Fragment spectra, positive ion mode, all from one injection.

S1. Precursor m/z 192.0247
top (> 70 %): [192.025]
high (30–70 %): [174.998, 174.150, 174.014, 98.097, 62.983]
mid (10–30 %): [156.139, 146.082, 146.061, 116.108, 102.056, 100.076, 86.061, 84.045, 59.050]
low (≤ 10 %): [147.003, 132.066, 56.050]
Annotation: Losses from the precursor: NH3 to 174.998, H2O to 174.014, CH3NO to 147.003, C5H7NO3 to 62.983. No confident formula. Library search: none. Retention 22 s.

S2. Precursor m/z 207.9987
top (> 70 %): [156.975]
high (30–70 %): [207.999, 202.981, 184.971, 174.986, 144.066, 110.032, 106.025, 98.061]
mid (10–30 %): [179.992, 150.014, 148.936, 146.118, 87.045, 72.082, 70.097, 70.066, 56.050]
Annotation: No confident formula. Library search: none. Retention 23 s.

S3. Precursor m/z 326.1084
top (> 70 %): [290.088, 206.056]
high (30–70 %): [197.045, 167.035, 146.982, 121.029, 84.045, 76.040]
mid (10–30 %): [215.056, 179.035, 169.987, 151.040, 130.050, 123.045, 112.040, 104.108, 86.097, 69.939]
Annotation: [M+H]+ of C11H19NO10; best candidate, uncertain: N-Glycolylneuraminic acid, O=C(CO)NC1C(O)CC(O)(C(=O)O)OC1C(O)C(O)CO. Likely class: Organooxygen compounds. Estimated probability 0.59. Retention 23 s.
Peaks:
  290.088 = C11H16NO8+ (2 H2O lost)
  215.056 = C9H11O6+ (C2H9NO4 lost)
  197.045 = C9H9O5+ (C2H11NO5 lost)
  179.035 = C9H7O4+ (C2H13NO6 lost)
  167.035 = C8H7O4+ (C3H13NO6 lost)
  151.040 = C8H7O3+ (C3H13NO7 lost)
  130.050 = C5H8NO3+ (C6H12O7 lost)
  123.045 = C7H7O2+
  121.029 = C7H5O2+
  112.040 = C5H6NO2+
  104.108 = C5H14NO+
  86.097 = C5H12N+
  84.045 = C4H6NO+
  76.040 = C2H6NO2+
Ranked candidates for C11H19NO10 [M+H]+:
  N-Glycolylneuraminic acid, O=C(CO)NC1C(O)CC(O)(C(=O)O)OC1C(O)C(O)CO, p=59%
  O=C(CO)NC1(O)C(O)CC(C(=O)O)OC1C(O)C(O)CO, p=7%
  NC1C(O)CC(OC(=O)CO)(C(=O)O)OC1C(O)C(O)CO, p=5%
  O=C(CO)NC(C(O)CC(=O)C(=O)O)C(O)C(O)C(O)CO, p=5%
  O=C(CO)NC1C(O)CC(O)(C(=O)O)OC(C(O)CO)C1O, p=5%
  none of these, p=19%

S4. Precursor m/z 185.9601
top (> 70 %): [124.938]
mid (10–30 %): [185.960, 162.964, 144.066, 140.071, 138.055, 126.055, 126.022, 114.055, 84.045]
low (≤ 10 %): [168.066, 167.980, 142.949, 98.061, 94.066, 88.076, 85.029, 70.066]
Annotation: No confident formula. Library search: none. Retention 24 s.

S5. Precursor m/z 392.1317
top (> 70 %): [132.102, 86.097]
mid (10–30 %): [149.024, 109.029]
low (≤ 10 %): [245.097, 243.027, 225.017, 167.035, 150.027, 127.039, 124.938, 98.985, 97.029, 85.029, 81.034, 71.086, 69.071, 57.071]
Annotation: Low-mass fragments fit 109.029 C6H5O2+, 97.029 C5H5O2+, 86.097 C5H12N+. Ranked ion formulas (unconfirmed): C17H23NNaO8+ (87% of fragment height). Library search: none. Retention 25 s.

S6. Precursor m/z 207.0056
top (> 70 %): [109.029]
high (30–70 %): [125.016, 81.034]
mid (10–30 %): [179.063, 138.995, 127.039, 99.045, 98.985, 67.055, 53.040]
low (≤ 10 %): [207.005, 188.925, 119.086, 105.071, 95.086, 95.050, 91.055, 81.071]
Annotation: Ion formula probably C6H8O6P+. This ion alone may not settle the call. Estimated probability 0.67. Retention 25 s.
Peaks:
  207.005 = precursor
  127.039 = C6H7O3+ (HPO3 lost)
  109.029 = C6H5O2+ (H3PO4 lost)
  99.045 = C5H7O2+ (CHO4P lost)
  98.985 = H4O4P+ (C6H4O2 lost)
  95.050 = C6H7O+ (HO5P lost)
  81.034 = C5H5O+ (CH3O5P lost)
  67.055 = C5H7+ (CHO6P lost)
  53.040 = C4H5+ (C2H3O6P lost)

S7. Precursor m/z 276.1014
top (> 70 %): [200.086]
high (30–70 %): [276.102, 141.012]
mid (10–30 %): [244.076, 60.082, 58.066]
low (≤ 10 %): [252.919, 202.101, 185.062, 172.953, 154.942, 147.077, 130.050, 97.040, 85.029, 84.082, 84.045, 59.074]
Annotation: Losses from the precursor: CH4O to 244.076. Ranked ion formulas (unconfirmed): C10H18N3O4S+ (85% of fragment height). If right, neutral C10H17N3O4S, [M+H]+. Assuming C10H18N3O4S+: fragment formulas: 244.076 C9H14N3O3S+, 200.086 C8H14N3OS+, 141.012 C5H5N2OS+, 130.050 C5H8NO3+, 84.082 C5H10N+, 84.045 C4H6NO+, 60.082 C3H10N+, 58.066 C3H8N+. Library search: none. Retention 26 s.

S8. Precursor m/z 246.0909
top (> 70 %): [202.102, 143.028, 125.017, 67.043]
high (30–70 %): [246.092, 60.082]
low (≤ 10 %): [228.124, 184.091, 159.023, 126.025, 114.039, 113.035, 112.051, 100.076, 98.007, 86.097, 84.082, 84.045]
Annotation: Tentatively C[N+](C)(C)C(Cc1cnc(SO)[nH]1)C(=O)O or a related isomer (C9H16N3O3S, [M]+). Likely class: Carboxylic acids and derivatives. Estimated probability 0.51. Retention 27 s.
Peaks:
  246.092 = precursor
  202.102 = C8H16N3OS+ (CO2 lost)
  184.091 = C8H14N3S+ (CH2O3 lost)
  143.028 = C5H7N2OS+ (C4H9NO2 lost)
  125.017 = C5H5N2S+ (C4H11NO3 lost)
  98.007 = C4H4NS+ (C5H12N2O3 lost)
  86.097 = C5H12N+ (C4H4N2O3S lost)
  60.082 = C3H10N+ (C6H6N2O3S lost)
Ranked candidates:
  C[N+](C)(C)C(C(=O)[O-])C(O)c1c[nH]c(=S)[nH]1 as [M+H]+, p=27%
  C[N+](C)(C)C(Cc1cnc(SO)[nH]1)C(=O)O as [M]+, p=21%
  none of these, p=52%

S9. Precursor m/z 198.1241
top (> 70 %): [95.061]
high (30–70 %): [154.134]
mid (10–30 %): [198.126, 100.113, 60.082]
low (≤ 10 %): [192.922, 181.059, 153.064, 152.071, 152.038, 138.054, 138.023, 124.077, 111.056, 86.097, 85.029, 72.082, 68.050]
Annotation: [M+H]+ of C9H15N3O2; best candidate, uncertain: Hercynine, C[N+](C)(C)C(Cc1cnc[nH]1)C(=O)[O-]. Likely class: Carboxylic acids and derivatives. Estimated probability 0.69. Retention 27 s.
Peaks:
  198.126 = precursor
  154.134 = C8H16N3+ (CO2 lost)
  100.113 = C6H14N+ (C3H2N2O2 lost)
  95.061 = C5H7N2+ (C4H9NO2 lost)
  68.050 = C4H6N+ (C5H10N2O2 lost)
  60.082 = C3H10N+ (C6H6N2O2 lost)
Ranked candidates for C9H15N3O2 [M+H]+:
  Hercynine, C[N+](C)(C)C(Cc1cnc[nH]1)C(=O)[O-], p=69%
  none of these, p=31%

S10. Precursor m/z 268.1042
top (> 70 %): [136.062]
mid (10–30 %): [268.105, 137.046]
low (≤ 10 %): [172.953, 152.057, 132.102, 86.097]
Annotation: Likely Adenosine, Nc1ncnc2c1ncn2C1OC(CO)C(O)C1O (C10H13N5O4, [M+H]+). Estimated probability 0.83. Retention 27 s.
Peaks:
  268.105 = precursor
  152.057 = C5H6N5O+ (C5H8O3 lost)
  137.046 = C5H5N4O+ (C5H9NO3 lost)
  136.062 = C5H6N5+ protonated adenine
Ranked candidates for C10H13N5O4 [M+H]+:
  Adenosine, Nc1ncnc2c1ncn2C1OC(CO)C(O)C1O, p=83%
  none of these, p=17%

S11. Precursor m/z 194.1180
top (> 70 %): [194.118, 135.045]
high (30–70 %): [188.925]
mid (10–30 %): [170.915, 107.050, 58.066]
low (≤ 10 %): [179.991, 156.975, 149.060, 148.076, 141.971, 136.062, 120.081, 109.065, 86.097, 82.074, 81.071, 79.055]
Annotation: Tentatively (4-carboxyphenyl)methyl-trimethylazanium, C[N+](C)(C)Cc1ccc(C(=O)O)cc1 or a related isomer (C11H16NO2, [M]+). Estimated probability 0.51. Retention 28 s.
Peaks:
  194.118 = precursor
  135.045 = C8H7O2+ (C3H9N lost)
  107.050 = C7H7O+ (C4H9NO lost)
  58.066 = C3H8N+ (C8H8O2 lost)
Ranked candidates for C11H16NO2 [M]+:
  (4-carboxyphenyl)methyl-trimethylazanium, C[N+](C)(C)Cc1ccc(C(=O)O)cc1, p=45%
  (3-carboxyphenyl)methyl-trimethylazanium, C[N+](C)(C)Cc1cccc(C(=O)O)c1, p=3%
  none of these, p=52%

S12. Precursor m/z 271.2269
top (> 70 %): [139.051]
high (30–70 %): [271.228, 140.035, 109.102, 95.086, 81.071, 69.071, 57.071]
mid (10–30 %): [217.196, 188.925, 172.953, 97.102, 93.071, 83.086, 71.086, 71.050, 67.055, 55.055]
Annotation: Ion formula probably C16H31O3+. A better scan would help confirm this. Estimated probability 0.74. Retention 28 s.
Peaks:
  271.228 = precursor
  217.196 = C16H25+ (3 H2O lost)
  109.102 = C8H13+ (C8H18O3 lost)
  97.102 = C7H13+ (C9H18O3 lost)
  95.086 = C7H11+ (C9H20O3 lost)
  93.071 = C7H9+ (C9H22O3 lost)
  83.086 = C6H11+ (C10H20O3 lost)
  81.071 = C6H9+ (C10H22O3 lost)
  71.086 = C5H11+
  71.050 = C4H7O+
  69.071 = C5H9+
  67.055 = C5H7+
  57.071 = C4H9+
  55.055 = C4H7+

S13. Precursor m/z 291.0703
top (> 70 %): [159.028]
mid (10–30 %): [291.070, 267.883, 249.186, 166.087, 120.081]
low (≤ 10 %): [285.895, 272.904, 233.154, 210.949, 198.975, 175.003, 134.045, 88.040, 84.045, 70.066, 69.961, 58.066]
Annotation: Likely Inosine, O=c1nc[nH]c2c1ncn2C1OC(CO)C(O)C1O (C10H12N4O5, [M+Na]+). Estimated probability 0.74. Retention 28 s.
Peaks:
  291.070 = precursor
  166.087 = C9H12NO2+ (CN3NaO3 lost)
  159.028 = C5H4N4NaO+ (C5H8O4 lost)
  120.081 = C8H10N+ (C2H2N3NaO5 lost)
  88.040 = C3H6NO2+
  70.066 = C4H8N+
  58.066 = C3H8N+
Ranked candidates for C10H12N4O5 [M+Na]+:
  Inosine, O=c1nc[nH]c2c1ncn2C1OC(CO)C(O)C1O, p=74%
  Allopurinol riboside, OCC1OC(n2ncc3c(O)ncnc32)C(O)C1O, p=4%
  none of these, p=22%

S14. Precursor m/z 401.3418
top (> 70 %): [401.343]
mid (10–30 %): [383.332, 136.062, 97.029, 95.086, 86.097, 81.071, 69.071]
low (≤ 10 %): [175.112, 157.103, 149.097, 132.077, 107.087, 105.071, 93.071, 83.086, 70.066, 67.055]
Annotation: Low-mass fragments fit 157.103 C12H13+, 149.097 C10H13O+, 136.062 C5H6N5+, 107.087 C8H11+, 105.071 C8H9+, 97.029 C5H5O2+, 95.086 C7H11+, 93.071 C7H9+, 86.097 C5H12N+, 83.086 C6H11+, 81.071 C6H9+, 70.066 C4H8N+, 69.071 C5H9+, 67.055 C5H7+. No confident formula. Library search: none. Retention 29 s.

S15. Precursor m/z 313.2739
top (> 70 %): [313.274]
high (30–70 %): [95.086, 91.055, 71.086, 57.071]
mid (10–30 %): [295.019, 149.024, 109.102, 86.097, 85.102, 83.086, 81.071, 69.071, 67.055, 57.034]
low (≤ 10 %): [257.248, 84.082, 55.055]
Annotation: Low-mass fragments fit 109.102 C8H13+, 95.086 C7H11+, 91.055 C7H7+, 86.097 C5H12N+, 85.102 C6H13+, 84.082 C5H10N+, 83.086 C6H11+, 81.071 C6H9+, 71.086 C5H11+, 69.071 C5H9+, 67.055 C5H7+, 57.071 C4H9+, 57.034 C3H5O+, 55.055 C4H7+. No confident formula. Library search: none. Retention 29 s.

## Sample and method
Organism or sample type: Mus musculus
Instrument: Q Exactive Plus
Latitude and longitude as deposited: 35.19 N, 97.44 W
Treatment: influenza A virus infection
Extract: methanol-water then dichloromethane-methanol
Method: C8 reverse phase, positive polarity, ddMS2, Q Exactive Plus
Health: influenza
Material: lung tissue
Project: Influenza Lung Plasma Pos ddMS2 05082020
